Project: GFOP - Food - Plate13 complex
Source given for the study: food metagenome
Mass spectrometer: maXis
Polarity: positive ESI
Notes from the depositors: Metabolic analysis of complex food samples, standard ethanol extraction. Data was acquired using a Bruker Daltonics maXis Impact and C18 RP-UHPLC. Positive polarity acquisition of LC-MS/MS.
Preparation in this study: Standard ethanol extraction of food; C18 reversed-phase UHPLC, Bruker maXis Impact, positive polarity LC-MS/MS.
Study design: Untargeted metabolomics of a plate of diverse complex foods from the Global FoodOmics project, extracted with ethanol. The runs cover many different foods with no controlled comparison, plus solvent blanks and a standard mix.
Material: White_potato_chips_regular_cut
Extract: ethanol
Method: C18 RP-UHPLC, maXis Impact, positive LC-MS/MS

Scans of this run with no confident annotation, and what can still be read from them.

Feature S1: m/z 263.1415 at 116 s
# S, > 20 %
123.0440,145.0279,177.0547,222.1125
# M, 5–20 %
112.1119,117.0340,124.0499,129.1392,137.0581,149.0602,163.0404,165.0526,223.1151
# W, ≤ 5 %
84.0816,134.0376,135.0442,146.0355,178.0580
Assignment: Small ions: 129.1392 C7H17N2+, 112.1119 C7H14N+.

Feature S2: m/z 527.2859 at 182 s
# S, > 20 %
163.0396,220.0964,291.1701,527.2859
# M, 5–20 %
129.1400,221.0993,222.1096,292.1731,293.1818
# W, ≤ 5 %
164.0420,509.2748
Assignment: [M+H]+ of C28H38N4O6; best candidate, uncertain: O=C(C=Cc1ccc(O)c(O)c1)NCCCNCCCCNCCCNC(=O)C=Cc1ccc(O)c(O)c1. Class: Cinnamic acids and derivatives.
Peak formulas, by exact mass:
  527.2859 precursor
  293.1818 C11H25N4O5+
  291.1701 C16H23N2O3+
  220.0964 C12H14NO3+
  163.0396 C9H7O3+
Chance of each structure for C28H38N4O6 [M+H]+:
  O=C(C=Cc1ccc(O)c(O)c1)NCCCNCCCCNCCCNC(=O)C=Cc1ccc(O)c(O)c1: 0.64
  NCCCNCCCCN(CCCNC(=O)C=Cc1ccc(O)c(O)c1)C(=O)C=Cc1ccc(O)c(O)c1: 0.04
  NCCCN(CCCCN(CCCN)C(=O)C=Cc1ccc(O)c(O)c1)C(=O)C=Cc1ccc(O)c(O)c1: 0.04
  something else: 0.28

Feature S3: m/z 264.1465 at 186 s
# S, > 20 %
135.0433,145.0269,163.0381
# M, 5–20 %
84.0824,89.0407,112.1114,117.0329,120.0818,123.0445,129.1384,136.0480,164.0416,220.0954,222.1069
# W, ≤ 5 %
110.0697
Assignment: Losses from the precursor: C6H12O6 to 84.0824. Small ions: 129.1384 C7H17N2+, 112.1114 C7H14N+.

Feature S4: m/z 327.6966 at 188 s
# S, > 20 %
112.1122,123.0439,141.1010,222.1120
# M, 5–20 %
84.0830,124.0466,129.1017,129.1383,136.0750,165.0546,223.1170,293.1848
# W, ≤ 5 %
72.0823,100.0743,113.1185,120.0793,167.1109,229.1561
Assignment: Small ions: 112.1122 C7H14N+.

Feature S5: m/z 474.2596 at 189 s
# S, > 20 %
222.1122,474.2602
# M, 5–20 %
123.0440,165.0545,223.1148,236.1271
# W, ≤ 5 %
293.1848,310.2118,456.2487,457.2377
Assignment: [M+H]+ of C25H35N3O6, probably Di-dihydrocaffeoyl spermidine, O=C(CCc1ccc(O)c(O)c1)NCCCCNCCCNC(=O)CCc1ccc(O)c(O)c1. Class: Phenols.
Peak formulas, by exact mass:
  474.2602 precursor
  293.1848 C16H25N2O3+
  236.1271 C13H18NO3+
  222.1122 C12H16NO3+
  165.0545 C9H9O3+
  123.0440 C7H7O2+
Chance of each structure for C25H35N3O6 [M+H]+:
  Di-dihydrocaffeoyl spermidine, O=C(CCc1ccc(O)c(O)c1)NCCCCNCCCNC(=O)CCc1ccc(O)c(O)c1: 0.80
  NCCCCN(CCCNC(=O)CCc1ccc(O)c(O)c1)C(=O)CCc1ccc(O)c(O)c1: 0.06
  NCCCNCCCCN(C(=O)CCc1ccc(O)c(O)c1)C(=O)CCc1ccc(O)c(O)c1: 0.03
  NCCCN(CCCCNC(=O)CCc1ccc(O)c(O)c1)C(=O)CCc1ccc(O)c(O)c1: 0.03
  something else: 0.08

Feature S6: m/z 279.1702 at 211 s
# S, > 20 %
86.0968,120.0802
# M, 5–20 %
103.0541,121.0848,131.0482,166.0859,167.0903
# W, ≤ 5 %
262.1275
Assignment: Tentatively H-Phe-Leu-OH, CC(C)CC(NC(=O)C(N)Cc1ccccc1)C(=O)O or a related isomer (C15H22N2O3, [M+H]+).
Peak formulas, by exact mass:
  166.0859 C9H12NO2+
  131.0482 C9H7O+
  120.0802 C8H10N+
  103.0541 C8H7+
  86.0968 C5H12N+

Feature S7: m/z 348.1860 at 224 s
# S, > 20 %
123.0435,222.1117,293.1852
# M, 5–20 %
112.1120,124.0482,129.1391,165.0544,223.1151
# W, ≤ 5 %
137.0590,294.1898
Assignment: Small ions: 129.1391 C7H17N2+, 112.1120 C7H14N+.

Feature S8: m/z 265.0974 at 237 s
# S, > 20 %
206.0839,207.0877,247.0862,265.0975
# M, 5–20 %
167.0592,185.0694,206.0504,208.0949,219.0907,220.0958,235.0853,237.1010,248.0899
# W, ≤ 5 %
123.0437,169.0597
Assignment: [M+H]+ of C16H12N2O2, probably Perlolyrine, OCc1ccc(-c2nccc3c2[nH]c2ccccc23)o1.
Peak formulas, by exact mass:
  265.0975 precursor
  247.0862 C16H11N2O+ (loss of H2O)
  237.1010 C15H13N2O+ (loss of CO)
  235.0853 C15H11N2O+ (loss of CH2O)
  219.0907 C15H11N2+ (loss of CH2O2)
  206.0839 C14H10N2+•
  167.0592 C11H7N2+ (loss of C5H6O2)
  123.0437 C7H7O2+
Chance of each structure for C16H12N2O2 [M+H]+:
  Perlolyrine, OCc1ccc(-c2nccc3c2[nH]c2ccccc23)o1: 0.74
  something else: 0.26

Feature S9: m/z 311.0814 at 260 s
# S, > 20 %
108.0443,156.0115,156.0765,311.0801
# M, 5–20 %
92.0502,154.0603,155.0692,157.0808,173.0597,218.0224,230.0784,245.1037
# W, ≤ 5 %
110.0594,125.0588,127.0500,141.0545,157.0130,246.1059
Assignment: [M+H]+ of C12H14N4O4S, probably Sulfadimethoxine, COc1cc(NS(=O)(=O)c2ccc(N)cc2)nc(OC)n1.
Peak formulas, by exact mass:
  311.0801 precursor
  245.1037 C12H13N4O2+ (loss of H2O2S)
  218.0224 C6H8N3O4S+ (loss of C6H7N)
  156.0765 C6H10N3O2+
  156.0115 C6H6NO2S+
  155.0692 C8H11O3+
  154.0603 C6H8N3O2+
  108.0443 C6H6NO+
  92.0502 C6H6N+
Chance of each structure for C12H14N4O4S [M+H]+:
  Sulfadimethoxine, COc1cc(NS(=O)(=O)c2ccc(N)cc2)nc(OC)n1: 0.79
  sulphamoprine, COc1cc(OC)nc(NS(=O)(=O)c2ccc(N)cc2)n1: 0.09
  Sulfadoxine, COc1ncnc(NS(=O)(=O)c2ccc(N)cc2)c1OC: 0.05
  something else: 0.07

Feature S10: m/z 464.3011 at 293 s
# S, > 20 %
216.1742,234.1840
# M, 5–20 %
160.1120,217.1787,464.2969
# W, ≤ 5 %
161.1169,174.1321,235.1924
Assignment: Candidate ion formulas, none certain: C26H42NO6+ 0.72. If right, neutral C26H41NO6, [M+H]+. Assuming C26H42NO6+: assigned ions: 234.1840 C15H24NO+, 216.1742 C15H22N+, 160.1120 C11H14N+.

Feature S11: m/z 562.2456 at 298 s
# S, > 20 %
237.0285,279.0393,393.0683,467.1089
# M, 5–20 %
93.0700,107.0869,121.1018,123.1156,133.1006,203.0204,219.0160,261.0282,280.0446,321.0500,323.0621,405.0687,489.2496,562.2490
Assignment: Small ions: 133.1006 C10H13+, 121.1018 C9H13+, 93.0700 C7H9+.

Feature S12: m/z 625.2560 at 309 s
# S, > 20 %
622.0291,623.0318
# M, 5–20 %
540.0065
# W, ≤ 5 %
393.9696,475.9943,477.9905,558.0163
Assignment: Tentative composition C36H37N2O8+. Much of the strong signal is not assigned to this ion.

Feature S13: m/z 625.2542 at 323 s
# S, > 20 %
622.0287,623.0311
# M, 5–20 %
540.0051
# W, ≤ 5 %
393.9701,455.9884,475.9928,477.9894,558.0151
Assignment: Tentative composition C36H37N2O8+. Much of the strong signal is not assigned to this ion.

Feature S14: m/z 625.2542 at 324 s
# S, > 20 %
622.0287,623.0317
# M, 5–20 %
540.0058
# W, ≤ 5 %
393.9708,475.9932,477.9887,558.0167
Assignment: Tentative composition C36H37N2O8+. Much of the strong signal is not assigned to this ion.

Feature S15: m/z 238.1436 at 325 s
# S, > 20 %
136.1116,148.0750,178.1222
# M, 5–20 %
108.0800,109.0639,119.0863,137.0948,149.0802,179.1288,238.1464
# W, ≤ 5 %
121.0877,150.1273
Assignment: Ion C13H20NO3+, likely [M+H]+ of C13H19NO3; structure open.
Peak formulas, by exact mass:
  178.1222 C11H16NO+ (loss of C2H4O2)
  150.1273 C10H16N+ (loss of C3H4O3)
  148.0750 C9H10NO+ (loss of C4H10O2)
  136.1116 C9H14N+
  119.0863 C9H11+
  109.0639 C7H9O+
  108.0800 C7H10N+

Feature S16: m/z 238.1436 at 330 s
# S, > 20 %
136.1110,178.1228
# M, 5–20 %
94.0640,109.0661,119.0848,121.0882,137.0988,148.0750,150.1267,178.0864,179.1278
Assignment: Ion C13H20NO3+, likely [M+H]+ of C13H19NO3; structure open.
Peak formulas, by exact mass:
  178.1228 C11H16NO+ (loss of C2H4O2)
  178.0864 C10H12NO2+ (loss of C3H8O)
  150.1267 C10H16N+ (loss of C3H4O3)
  148.0750 C9H10NO+ (loss of C4H10O2)
  136.1110 C9H14N+
  119.0848 C9H11+
  94.0640 C6H8N+

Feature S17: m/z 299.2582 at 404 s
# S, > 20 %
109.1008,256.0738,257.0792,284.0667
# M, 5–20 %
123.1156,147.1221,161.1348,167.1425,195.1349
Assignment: Tentative composition C18H35O3+. A better scan would help confirm this.

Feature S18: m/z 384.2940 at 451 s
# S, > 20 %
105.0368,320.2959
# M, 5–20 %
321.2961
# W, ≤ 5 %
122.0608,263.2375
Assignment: Tentative composition C22H42NO2S+.
Peak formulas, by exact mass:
  320.2959 C21H38NO+ (loss of CH4OS)
  105.0368 C4H9OS+

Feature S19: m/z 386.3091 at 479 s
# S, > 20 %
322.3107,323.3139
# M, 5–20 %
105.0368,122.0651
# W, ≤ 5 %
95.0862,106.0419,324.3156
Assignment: Ion C22H44NO2S+, likely [M+H]+ of C22H43NO2S; structure open.
Peak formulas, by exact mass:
  322.3107 C21H40NO+ (loss of CH4OS)
  105.0368 C4H9OS+
Chance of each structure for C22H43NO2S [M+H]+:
  CCCCCCCCC=CCCCCCCCC(=O)NCCCS(C)=O (in silico): 0.19
  something else: 0.81

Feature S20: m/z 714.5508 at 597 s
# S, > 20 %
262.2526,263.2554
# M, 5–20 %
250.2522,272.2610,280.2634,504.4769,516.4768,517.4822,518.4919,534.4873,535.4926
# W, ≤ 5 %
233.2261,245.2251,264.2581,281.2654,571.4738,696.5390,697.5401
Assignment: A weak lead: HexCer 34:2;O3, C40H75NO9, [M+H]+.
Peak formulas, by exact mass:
  696.5390 C40H74NO8+ (loss of H2O)
  534.4873 C34H64NO3+
  518.4919 C34H64NO2+
  516.4768 C34H62NO2+
  504.4769 C33H62NO2+
  280.2634 C18H34NO+
  262.2526 C18H32N+
  250.2522 C17H32N+
  245.2251 C18H29+

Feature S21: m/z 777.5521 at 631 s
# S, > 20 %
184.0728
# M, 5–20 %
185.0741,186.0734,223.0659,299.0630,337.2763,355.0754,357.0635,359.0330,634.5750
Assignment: A weak lead: SM 39:7;O3, C44H77N2O7P, [M+H]+.
Peak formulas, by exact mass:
  634.5750 C40H76NO4+
  184.0728 C5H15NO4P+

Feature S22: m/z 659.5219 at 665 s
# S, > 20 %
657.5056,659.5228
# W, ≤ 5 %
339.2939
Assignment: The ion is C39H72NaO6+.

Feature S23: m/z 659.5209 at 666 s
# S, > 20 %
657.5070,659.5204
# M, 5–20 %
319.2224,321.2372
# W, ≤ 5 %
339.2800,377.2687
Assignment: The ion is C39H72NaO6+.

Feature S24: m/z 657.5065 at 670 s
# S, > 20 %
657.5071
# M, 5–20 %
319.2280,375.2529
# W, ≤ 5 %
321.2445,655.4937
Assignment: Ion C39H70NaO6+, likely [M+Na]+ of C39H70O6; structure open. A better scan would help confirm this.
Peak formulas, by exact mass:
  657.5071 precursor
  375.2529 C23H35O4+
  319.2280 C20H31O3+

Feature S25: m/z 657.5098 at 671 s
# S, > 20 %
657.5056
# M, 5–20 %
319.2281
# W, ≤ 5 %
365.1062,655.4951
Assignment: The ion is C39H70NaO6+. A better scan would help confirm this.
